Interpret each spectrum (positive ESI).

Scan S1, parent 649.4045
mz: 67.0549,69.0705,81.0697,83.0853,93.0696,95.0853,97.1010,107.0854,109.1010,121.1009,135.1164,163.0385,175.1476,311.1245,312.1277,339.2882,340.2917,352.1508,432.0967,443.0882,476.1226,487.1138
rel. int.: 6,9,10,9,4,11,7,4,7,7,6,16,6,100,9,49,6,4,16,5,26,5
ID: Fragments with one fitting formula: 135.1164 C10H15+, 121.1009 C9H13+, 109.1010 C8H13+, 97.1010 C7H13+, 95.0853 C7H11+, 83.0853 C6H11+, 81.0697 C6H9+. Ranked ion formulas (unconfirmed): C33H62O10P+ 0.09. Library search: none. RT 572 s.

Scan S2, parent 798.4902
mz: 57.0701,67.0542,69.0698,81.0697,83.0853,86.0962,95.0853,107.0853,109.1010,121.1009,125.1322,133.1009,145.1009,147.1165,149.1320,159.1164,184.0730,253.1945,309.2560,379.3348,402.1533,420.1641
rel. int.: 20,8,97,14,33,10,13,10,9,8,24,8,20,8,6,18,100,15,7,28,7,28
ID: Fragments with one fitting formula: 159.1164 C12H15+, 149.1320 C11H17+, 147.1165 C11H15+, 145.1009 C11H13+, 133.1009 C10H13+, 125.1322 C9H17+, 121.1009 C9H13+, 109.1010 C8H13+, 107.0853 C8H11+, 95.0853 C7H11+, 86.0962 C5H12N+, 83.0853 C6H11+, 81.0697 C6H9+, 69.0698 C5H9+, 67.0542 C5H7+, 57.0701 C4H9+. No formula scored well. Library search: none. RT 572 s.

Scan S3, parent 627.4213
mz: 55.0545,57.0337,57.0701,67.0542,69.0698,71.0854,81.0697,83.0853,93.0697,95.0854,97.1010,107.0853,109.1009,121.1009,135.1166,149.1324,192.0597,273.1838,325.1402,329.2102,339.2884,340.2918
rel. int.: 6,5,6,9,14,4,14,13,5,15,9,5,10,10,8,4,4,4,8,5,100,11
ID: Ion formula probably C36H60NaO7+. Another ion of the same compound would help confirm this. (p = 0.77). RT 573 s.
Peak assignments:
- 55.0545 C4H7+
- 57.0337 C3H5O+
- 57.0701 C4H9+
- 67.0542 C5H7+
- 69.0698 C5H9+
- 71.0854 C5H11+
- 81.0697 C6H9+
- 83.0853 C6H11+
- 93.0697 C7H9+
- 95.0854 C7H11+
- 97.1010 C7H13+
- 107.0853 C8H11+
- 109.1009 C8H13+
- 121.1009 C9H13+
- 135.1166 C10H15+
- 325.1402 C18H22NaO4+
- 329.2102 C21H29O3+
- 339.2884 C21H39O3+

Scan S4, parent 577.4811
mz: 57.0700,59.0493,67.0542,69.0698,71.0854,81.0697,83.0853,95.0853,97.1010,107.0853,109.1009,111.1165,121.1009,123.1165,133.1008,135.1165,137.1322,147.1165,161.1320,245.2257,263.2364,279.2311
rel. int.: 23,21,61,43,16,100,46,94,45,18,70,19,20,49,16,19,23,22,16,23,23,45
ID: Ion formula probably C36H65O5+. Class: Glycerolipids. A better scan would help confirm this. (p = 0.90). RT 573 s.
Peak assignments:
- 57.0700 C4H9+
- 59.0493 C3H7O+
- 67.0542 C5H7+
- 69.0698 C5H9+
- 71.0854 C5H11+
- 81.0697 C6H9+
- 83.0853 C6H11+
- 95.0853 C7H11+
- 97.1010 C7H13+
- 107.0853 C8H11+
- 109.1009 C8H13+
- 111.1165 C8H15+
- 121.1009 C9H13+
- 123.1165 C9H15+
- 133.1008 C10H13+
- 135.1165 C10H15+
- 137.1322 C10H17+
- 147.1165 C11H15+
- 161.1320 C12H17+
- 245.2257 C18H29+
- 263.2364 C18H31O+
- 279.2311 C18H31O2+

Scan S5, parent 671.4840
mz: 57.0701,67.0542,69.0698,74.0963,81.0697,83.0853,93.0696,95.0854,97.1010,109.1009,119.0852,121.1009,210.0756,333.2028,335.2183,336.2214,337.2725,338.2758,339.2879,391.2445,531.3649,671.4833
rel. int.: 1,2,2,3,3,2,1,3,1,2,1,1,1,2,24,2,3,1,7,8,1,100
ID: Ion formula probably C39H68NaO7+. RT 574 s.
Peak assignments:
- 57.0701 C4H9+
- 67.0542 C5H7+
- 69.0698 C5H9+
- 81.0697 C6H9+
- 83.0853 C6H11+
- 93.0696 C7H9+
- 95.0854 C7H11+
- 97.1010 C7H13+
- 109.1009 C8H13+
- 119.0852 C9H11+
- 121.1009 C9H13+
- 333.2028 C18H30NaO4+
- 335.2183 C18H32NaO4+
- 337.2725 C21H37O3+
- 339.2879 C21H39O3+
- 391.2445 C21H36NaO5+
- 531.3649 C30H52NaO6+
- 671.4833 C39H68NaO7+ precursor

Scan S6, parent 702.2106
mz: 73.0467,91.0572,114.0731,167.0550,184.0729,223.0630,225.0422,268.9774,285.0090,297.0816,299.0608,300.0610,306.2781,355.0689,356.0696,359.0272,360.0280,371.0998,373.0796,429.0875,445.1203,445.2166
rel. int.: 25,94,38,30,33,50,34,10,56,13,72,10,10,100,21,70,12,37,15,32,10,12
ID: Reads as siloxane background ion. (p = 0.95). RT 574 s.

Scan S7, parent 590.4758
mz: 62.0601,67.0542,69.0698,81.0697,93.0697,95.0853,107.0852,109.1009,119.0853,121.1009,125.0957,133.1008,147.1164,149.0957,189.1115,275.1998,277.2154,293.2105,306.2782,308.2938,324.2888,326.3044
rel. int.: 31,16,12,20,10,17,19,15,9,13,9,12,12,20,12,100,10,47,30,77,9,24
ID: Ion formula probably C36H64NO5+. A better scan would help confirm this. (p = 0.90). RT 575 s.
Peak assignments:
- 67.0542 C5H7+
- 69.0698 C5H9+
- 81.0697 C6H9+
- 93.0697 C7H9+
- 95.0853 C7H11+
- 107.0852 C8H11+
- 109.1009 C8H13+
- 119.0853 C9H11+
- 121.1009 C9H13+
- 125.0957 C8H13O+
- 133.1008 C10H13+
- 147.1164 C11H15+
- 149.0957 C10H13O+
- 189.1115 C9H17O4+
- 275.1998 C18H27O2+
- 277.2154 C18H29O2+
- 293.2105 C18H29O3+
- 306.2782 C20H36NO+
- 308.2938 C20H38NO+
- 324.2888 C20H38NO2+
- 326.3044 C20H40NO2+

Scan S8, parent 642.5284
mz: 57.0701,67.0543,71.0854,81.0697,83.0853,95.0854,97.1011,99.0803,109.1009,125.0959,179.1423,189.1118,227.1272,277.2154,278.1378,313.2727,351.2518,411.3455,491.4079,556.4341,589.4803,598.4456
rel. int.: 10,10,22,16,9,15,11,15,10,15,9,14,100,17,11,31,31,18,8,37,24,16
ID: Likely formula C37H68O7 ([M+NH4]+, ion C37H72NO7+). (p = 0.81). RT 575 s.
Peak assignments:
- 57.0701 C4H9+
- 67.0543 C5H7+
- 71.0854 C5H11+
- 81.0697 C6H9+
- 83.0853 C6H11+
- 95.0854 C7H11+
- 97.1011 C7H13+
- 99.0803 C6H11O+
- 109.1009 C8H13+
- 125.0959 C8H13O+
- 179.1423 C12H19O+
- 189.1118 C9H17O4+
- 227.1272 C12H19O4+
- 277.2154 C18H29O2+
- 278.1378 C15H20NO4+
- 313.2727 C19H37O3+
- 351.2518 C21H35O4+
- 411.3455 C25H47O4+
- 589.4803 C37H65O5+

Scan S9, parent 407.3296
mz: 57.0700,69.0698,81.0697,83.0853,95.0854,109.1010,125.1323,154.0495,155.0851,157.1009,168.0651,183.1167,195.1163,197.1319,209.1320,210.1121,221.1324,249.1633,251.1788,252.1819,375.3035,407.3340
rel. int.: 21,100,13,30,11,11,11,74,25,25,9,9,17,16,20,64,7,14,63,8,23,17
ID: Ion formula probably C29H43O+. (p = 0.59). RT 577 s.
Chance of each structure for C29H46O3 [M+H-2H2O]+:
- COC1C=C2C(=CCC3(C)C2CCC3C(C)C=CC(C)C(C)C)C2(C)CCC(O)CC12O (17%)
- none of these (83%)
Peak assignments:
- 57.0700 C4H9+
- 69.0698 C5H9+
- 81.0697 C6H9+
- 83.0853 C6H11+
- 95.0854 C7H11+
- 109.1010 C8H13+
- 125.1323 C9H17+
- 155.0851 C12H11+
- 157.1009 C12H13+
- 183.1167 C14H15+
- 195.1163 C15H15+
- 197.1319 C15H17+
- 209.1320 C16H17+
- 221.1324 C17H17+
- 249.1633 C19H21+
- 251.1788 C19H23+
- 375.3035 C28H39+
- 407.3340 C29H43O+ precursor

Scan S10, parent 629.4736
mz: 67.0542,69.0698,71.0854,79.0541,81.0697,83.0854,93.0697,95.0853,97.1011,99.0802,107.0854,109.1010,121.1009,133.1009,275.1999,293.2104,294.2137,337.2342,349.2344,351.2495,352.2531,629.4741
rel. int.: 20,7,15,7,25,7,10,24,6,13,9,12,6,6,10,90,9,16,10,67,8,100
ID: Ion formula probably C39H65O6+. A better scan would help confirm this. (p = 0.73). RT 578 s.
Peak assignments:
- 67.0542 C5H7+
- 69.0698 C5H9+
- 71.0854 C5H11+
- 79.0541 C6H7+
- 81.0697 C6H9+
- 83.0854 C6H11+
- 93.0697 C7H9+
- 95.0853 C7H11+
- 97.1011 C7H13+
- 99.0802 C6H11O+
- 107.0854 C8H11+
- 109.1010 C8H13+
- 121.1009 C9H13+
- 133.1009 C10H13+
- 275.1999 C18H27O2+
- 293.2104 C18H29O3+
- 629.4741 C39H65O6+ precursor

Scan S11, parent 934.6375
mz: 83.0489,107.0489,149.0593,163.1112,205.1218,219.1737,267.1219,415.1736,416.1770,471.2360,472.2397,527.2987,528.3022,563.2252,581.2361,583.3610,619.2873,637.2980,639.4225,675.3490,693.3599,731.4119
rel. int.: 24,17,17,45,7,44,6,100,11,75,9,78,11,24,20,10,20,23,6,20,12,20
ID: [M+NH4]+ of C56H84O10, probably CC(C)(C)c1cc(CCC(=O)OCC(CO)(COC(=O)CCc2cc(C(C)(C)C)c(O)c(C(C)(C)C)c2)COC(=O)CCc2cc(C(C)(C)C)c(O)c(C(C)(C)C)c2)cc(C(C)(C)C)c1O. (p = 0.75). RT 578 s.
Chance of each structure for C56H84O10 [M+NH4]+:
- CC(C)(C)c1cc(CCC(=O)OCC(CO)(COC(=O)CCc2cc(C(C)(C)C)c(O)c(C(C)(C)C)c2)COC(=O)CCc2cc(C(C)(C)C)c(O)c(C(C)(C)C)c2)cc(C(C)(C)C)c1O (75%)
- none of these (25%)
Peak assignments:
- 83.0489 C5H7O+
- 107.0489 C7H7O+ hydroxybenzyl
- 149.0593 C9H9O2+
- 163.1112 C11H15O+
- 205.1218 C13H17O2+
- 219.1737 C15H23O+
- 267.1219 C14H19O5+
- 415.1736 C23H27O7+
- 471.2360 C27H35O7+
- 527.2987 C31H43O7+
- 581.2361 C32H37O10+
- 583.3610 C35H51O7+
- 637.2980 C36H45O10+
- 639.4225 C39H59O7+
- 693.3599 C40H53O10+

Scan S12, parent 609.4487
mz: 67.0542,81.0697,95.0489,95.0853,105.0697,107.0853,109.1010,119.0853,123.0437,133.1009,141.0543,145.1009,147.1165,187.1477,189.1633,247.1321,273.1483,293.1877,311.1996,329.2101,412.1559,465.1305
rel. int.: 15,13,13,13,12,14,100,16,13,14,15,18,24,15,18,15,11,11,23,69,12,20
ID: Ion formula probably C39H61O5+. A better scan would help confirm this. (p = 0.83). RT 578 s.
Peak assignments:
- 67.0542 C5H7+
- 81.0697 C6H9+
- 95.0489 C6H7O+
- 95.0853 C7H11+
- 105.0697 C8H9+
- 107.0853 C8H11+
- 109.1010 C8H13+
- 119.0853 C9H11+
- 123.0437 C7H7O2+
- 133.1009 C10H13+
- 141.0543 C7H9O3+
- 145.1009 C11H13+
- 147.1165 C11H15+
- 187.1477 C14H19+
- 189.1633 C14H21+
- 247.1321 C15H19O3+
- 273.1483 C17H21O3+
- 311.1996 C21H27O2+
- 329.2101 C21H29O3+

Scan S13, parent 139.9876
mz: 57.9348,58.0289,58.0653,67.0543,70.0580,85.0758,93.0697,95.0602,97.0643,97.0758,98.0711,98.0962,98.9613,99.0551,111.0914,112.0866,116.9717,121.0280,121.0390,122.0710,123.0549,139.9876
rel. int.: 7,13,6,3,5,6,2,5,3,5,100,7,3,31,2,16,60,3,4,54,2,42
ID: No formula scored well. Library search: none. RT 578 s.

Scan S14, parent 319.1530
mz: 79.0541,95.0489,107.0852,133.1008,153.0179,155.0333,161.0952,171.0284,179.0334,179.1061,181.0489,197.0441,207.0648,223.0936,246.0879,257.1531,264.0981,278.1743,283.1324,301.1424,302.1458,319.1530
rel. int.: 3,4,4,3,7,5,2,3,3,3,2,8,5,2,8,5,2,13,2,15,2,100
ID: Likely formula C18H22O5 ([M+H]+, ion C18H23O5+). (p = 0.83). RT 579 s.
Peak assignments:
- 79.0541 C6H7+
- 95.0489 C6H7O+
- 107.0852 C8H11+
- 133.1008 C10H13+
- 153.0179 C7H5O4+
- 155.0333 C7H7O4+
- 161.0952 C11H13O+
- 171.0284 C7H7O5+
- 179.0334 C9H7O4+
- 179.1061 C11H15O2+
- 181.0489 C9H9O4+
- 197.0441 C9H9O5+
- 207.0648 C11H11O4+
- 246.0879 C14H14O4+•
- 257.1531 C17H21O2+
- 264.0981 C14H16O5+•
- 283.1324 C18H19O3+
- 301.1424 C18H21O4+
- 319.1530 C18H23O5+ precursor

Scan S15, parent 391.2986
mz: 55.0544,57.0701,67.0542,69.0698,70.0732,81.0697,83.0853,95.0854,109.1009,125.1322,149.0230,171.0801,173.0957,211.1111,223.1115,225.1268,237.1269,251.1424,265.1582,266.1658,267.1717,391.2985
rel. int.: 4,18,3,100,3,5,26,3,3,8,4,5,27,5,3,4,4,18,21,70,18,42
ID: Ranked ion formulas (unconfirmed): C28H39O+ 0.82. If C28H39O+: peaks explained: 265.1582 C19H21O+, 251.1424 C18H19O+, 237.1269 C17H17O+, 225.1268 C16H17O+, 211.1111 C15H15O+, 173.0957 C12H13O+, 171.0801 C12H11O+, 125.1322 C9H17+, 83.0853 C6H11+, 81.0697 C6H9+, 69.0698 C5H9+, 57.0701 C4H9+, 55.0544 C4H7+. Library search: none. RT 580 s.

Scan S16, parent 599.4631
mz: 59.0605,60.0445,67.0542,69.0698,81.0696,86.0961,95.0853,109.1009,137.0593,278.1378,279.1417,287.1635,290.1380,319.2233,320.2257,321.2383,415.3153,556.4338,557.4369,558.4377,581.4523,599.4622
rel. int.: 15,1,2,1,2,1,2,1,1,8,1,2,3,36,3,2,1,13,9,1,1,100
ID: Ion formula probably C36H64NaO5+. A better scan would help confirm this. RT 580 s.

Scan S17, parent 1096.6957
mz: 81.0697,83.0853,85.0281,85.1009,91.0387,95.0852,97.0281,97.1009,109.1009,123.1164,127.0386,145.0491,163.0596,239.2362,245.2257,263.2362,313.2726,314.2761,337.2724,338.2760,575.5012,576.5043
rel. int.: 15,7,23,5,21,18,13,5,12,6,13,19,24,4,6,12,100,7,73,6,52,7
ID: Fragments with one fitting formula: 163.0596 C6H11O5+, 145.0491 C6H9O4+, 127.0386 C6H7O3+, 123.1164 C9H15+, 109.1009 C8H13+, 97.0281 C5H5O2+, 95.0852 C7H11+, 91.0387 C3H7O3+, 85.1009 C6H13+, 85.0281 C4H5O2+, 83.0853 C6H11+, 81.0697 C6H9+. Commonly read as 163.0596 (hexose oxonium), though other structures fit. No formula scored well. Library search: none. RT 581 s.

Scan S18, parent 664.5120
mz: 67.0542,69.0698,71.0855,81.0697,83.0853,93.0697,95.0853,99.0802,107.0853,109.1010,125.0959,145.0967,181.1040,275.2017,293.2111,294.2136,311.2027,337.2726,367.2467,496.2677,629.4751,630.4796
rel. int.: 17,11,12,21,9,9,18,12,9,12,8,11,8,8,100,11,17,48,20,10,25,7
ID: Likely formula C39H66O7 ([M+NH4]+, ion C39H70NO7+). A better scan would help confirm this. (p = 0.75). RT 581 s.
Peak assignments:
- 67.0542 C5H7+
- 69.0698 C5H9+
- 71.0855 C5H11+
- 81.0697 C6H9+
- 83.0853 C6H11+
- 93.0697 C7H9+
- 95.0853 C7H11+
- 99.0802 C6H11O+
- 107.0853 C8H11+
- 109.1010 C8H13+
- 125.0959 C8H13O+
- 293.2111 C18H29O3+
- 337.2726 C21H37O3+
- 367.2467 C21H35O5+
- 629.4751 C39H65O6+

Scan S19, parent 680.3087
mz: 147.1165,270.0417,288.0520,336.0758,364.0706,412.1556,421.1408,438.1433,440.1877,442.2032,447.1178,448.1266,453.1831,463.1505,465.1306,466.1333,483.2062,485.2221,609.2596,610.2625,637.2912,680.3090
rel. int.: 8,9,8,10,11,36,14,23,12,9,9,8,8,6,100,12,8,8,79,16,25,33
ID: Fragments with one fitting formula: 147.1165 C11H15+. No formula scored well. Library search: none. RT 581 s.

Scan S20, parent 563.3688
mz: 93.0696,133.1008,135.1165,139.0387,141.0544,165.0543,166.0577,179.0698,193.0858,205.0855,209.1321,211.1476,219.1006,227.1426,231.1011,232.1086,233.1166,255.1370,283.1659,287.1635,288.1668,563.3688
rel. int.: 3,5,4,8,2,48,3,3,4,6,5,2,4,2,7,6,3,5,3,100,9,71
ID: Fragments with one fitting formula: 139.0387 C7H7O3+, 133.1008 C10H13+. Ranked ion formulas (unconfirmed): C31H51N2O7+ 0.18. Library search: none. RT 582 s.

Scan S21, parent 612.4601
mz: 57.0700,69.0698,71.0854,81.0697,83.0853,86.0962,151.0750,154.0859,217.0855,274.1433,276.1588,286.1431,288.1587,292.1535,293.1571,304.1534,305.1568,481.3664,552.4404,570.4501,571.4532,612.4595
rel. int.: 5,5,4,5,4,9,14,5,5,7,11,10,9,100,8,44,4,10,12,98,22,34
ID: Neutral losses: C2H2O to 570.4501, C2H4O2 to 552.4404. Ranked ion formulas (unconfirmed): C38H62NO5+ 0.69. If C38H62NO5+: fragment formulas: 570.4501 C36H60NO4+, 552.4404 C36H58NO3+, 481.3664 C32H49O3+, 304.1534 C17H22NO4+, 292.1535 C16H22NO4+, 288.1587 C17H22NO3+, 286.1431 C17H20NO3+, 276.1588 C16H22NO3+, 274.1433 C16H20NO3+, 217.0855 C13H13O3+, 154.0859 C8H12NO2+, 151.0750 C9H11O2+, 81.0697 C6H9+, 69.0698 C5H9+, 57.0700 C4H9+. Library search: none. RT 582 s.

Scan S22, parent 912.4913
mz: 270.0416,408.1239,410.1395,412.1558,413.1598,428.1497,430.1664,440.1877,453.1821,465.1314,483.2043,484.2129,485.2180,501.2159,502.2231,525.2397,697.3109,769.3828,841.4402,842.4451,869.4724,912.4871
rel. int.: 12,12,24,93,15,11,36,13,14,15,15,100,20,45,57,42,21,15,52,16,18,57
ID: No formula scored well. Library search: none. RT 582 s.

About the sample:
Organism or sample type: Alternaria
Instrument: Q Exactive
Time: 3 weeks
Material: fungal culture extract
Extract: ethyl acetate
Method: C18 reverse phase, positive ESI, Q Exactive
Title: Chemical and Genetic Fungal Diversity
